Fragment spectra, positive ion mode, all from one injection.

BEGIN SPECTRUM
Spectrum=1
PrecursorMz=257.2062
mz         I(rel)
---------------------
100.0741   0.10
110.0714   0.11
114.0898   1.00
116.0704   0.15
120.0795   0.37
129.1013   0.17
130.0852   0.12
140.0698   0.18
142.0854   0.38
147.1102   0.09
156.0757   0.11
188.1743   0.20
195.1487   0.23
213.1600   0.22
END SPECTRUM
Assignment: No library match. No confident formula. Retention 3.9 min.

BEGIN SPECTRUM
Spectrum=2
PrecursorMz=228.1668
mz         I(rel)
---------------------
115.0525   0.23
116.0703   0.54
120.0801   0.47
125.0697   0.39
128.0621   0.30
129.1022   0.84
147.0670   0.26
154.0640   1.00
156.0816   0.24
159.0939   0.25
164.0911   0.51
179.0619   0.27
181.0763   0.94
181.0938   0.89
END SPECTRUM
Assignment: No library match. No confident formula. Retention 4.0 min.

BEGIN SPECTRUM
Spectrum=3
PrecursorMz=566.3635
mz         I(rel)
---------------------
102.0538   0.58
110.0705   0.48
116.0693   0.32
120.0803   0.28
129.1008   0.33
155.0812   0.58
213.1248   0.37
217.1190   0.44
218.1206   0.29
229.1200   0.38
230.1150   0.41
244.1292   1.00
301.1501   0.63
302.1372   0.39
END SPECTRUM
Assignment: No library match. No confident formula. Low-mass fragments fit 116.0693 C5H10NO2+, 102.0538 C4H8NO2+. Retention 4.0 min.

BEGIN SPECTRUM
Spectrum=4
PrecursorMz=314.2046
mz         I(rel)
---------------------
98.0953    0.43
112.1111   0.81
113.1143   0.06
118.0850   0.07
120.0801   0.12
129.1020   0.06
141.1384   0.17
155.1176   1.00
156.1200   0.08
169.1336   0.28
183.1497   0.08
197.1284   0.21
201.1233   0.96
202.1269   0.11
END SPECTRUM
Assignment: C15H28N3O4+; most likely C15H27N3O4 as [M+H]+. No structure assigned. Confidence 0.70. Retention 4.0 min.
Fragment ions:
98.0953 = C6H12N+
112.1111 = C7H14N+
118.0850 = C5H12NO2+
129.1020 = C6H13N2O+
141.1384 = C8H17N2+
155.1176 = C8H15N2O+
169.1336 = C9H17N2O+
183.1497 = C10H19N2O+
197.1284 = C10H17N2O2+
201.1233 = C9H17N2O3+

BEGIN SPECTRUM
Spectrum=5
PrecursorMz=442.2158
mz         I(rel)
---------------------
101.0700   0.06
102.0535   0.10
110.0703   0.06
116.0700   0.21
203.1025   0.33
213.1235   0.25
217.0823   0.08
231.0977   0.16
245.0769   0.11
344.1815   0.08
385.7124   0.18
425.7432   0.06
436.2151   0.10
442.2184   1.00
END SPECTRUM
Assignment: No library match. No confident formula. Low-mass fragments fit 116.0700 C5H10NO2+, 102.0535 C4H8NO2+, 101.0700 C4H9N2O+. Retention 4.0 min.

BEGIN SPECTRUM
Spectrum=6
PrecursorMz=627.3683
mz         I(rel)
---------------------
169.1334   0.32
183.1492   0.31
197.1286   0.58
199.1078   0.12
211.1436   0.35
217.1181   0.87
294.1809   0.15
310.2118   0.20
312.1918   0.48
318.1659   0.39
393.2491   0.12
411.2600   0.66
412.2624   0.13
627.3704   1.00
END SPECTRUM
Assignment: [M+H]+ of C29H50N6O9; a weak lead is CCC(C)C(NC(=O)C1CCCN1C(=O)C(N)C(C)C)C(=O)NC(C(=O)N1CCCC1C(=O)NC(C(=O)O)C(C)O)C(C)O or something close to it. Confidence 0.52. Retention 4.0 min.
Possible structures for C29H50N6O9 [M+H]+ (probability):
CCC(C)C(NC(=O)C1CCCN1C(=O)C(N)C(C)C)C(=O)NC(C(=O)N1CCCC1C(=O)NC(C(=O)O)C(C)O)C(C)O 0.38
CC(C)CC(NC(=O)C1CCCN1C(=O)C(N)C(C)C)C(=O)NC(C(=O)N1CCCC1C(=O)NC(C(=O)O)C(C)O)C(C)O (in silico) 0.04
none of these 0.58
Fragment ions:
169.1334 = C9H17N2O+
183.1492 = C10H19N2O+
197.1286 = C10H17N2O2+
199.1078 = C9H15N2O3+
211.1436 = C11H19N2O2+
627.3704 = C29H51N6O9+ (precursor)

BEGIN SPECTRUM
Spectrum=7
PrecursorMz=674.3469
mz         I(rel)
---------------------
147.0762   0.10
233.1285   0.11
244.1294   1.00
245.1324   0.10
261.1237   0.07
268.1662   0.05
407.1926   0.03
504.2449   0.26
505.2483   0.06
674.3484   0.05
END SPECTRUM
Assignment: [M+H]+ of C32H47N7O9; a weak lead is CC(N)C(=O)NC(C(=O)N1CCCC1C(=O)NC(Cc1ccc(O)cc1)C(=O)N1CCCC1C(=O)NC(CCC(N)=O)C(=O)O)C(C)C or something close to it. Confidence 0.51. Retention 4.0 min.
Possible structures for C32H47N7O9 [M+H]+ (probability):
CC(N)C(=O)NC(C(=O)N1CCCC1C(=O)NC(Cc1ccc(O)cc1)C(=O)N1CCCC1C(=O)NC(CCC(N)=O)C(=O)O)C(C)C 0.51
none of these 0.49
Fragment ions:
147.0762 = C5H11N2O3+
674.3484 = C32H48N7O9+ (precursor)

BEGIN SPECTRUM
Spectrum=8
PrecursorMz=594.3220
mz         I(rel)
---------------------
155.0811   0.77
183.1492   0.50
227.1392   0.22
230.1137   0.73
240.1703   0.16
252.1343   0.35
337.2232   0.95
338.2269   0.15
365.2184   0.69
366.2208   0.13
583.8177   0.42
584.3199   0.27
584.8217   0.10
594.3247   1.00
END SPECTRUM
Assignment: [M+H]+ of C27H43N7O8; a weak lead is CCC(C)C(NC(=O)C1CCCN1C(=O)CNC(=O)C1CCCN1)C(=O)N1CCCC1C(=O)NC(CC(N)=O)C(=O)O or something close to it. Confidence 0.66. Retention 4.1 min.
Possible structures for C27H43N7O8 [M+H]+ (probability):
CCC(C)C(NC(=O)C1CCCN1C(=O)CNC(=O)C1CCCN1)C(=O)N1CCCC1C(=O)NC(CC(N)=O)C(=O)O 0.66
CC(C)CC(NC(=O)C1CCCN1C(=O)CNC(=O)C1CCCN1)C(=O)N1CCCC1C(=O)NC(CC(N)=O)C(=O)O (in silico) 0.04
none of these 0.30
Fragment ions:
155.0811 = C7H11N2O2+
183.1492 = C10H19N2O+
240.1703 = C12H22N3O2+
594.3247 = C27H44N7O8+ (precursor)

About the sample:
Organism or sample type: Photorhabdus or Xenorhabdus
Acquired on: impact
Preparation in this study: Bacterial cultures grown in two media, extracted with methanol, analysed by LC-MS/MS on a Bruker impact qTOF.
Method: Bruker impact qTOF LC-MS/MS
Material: bacterial culture extract
Extract: methanol
Data set: PhotoXeno Thai screen
Repository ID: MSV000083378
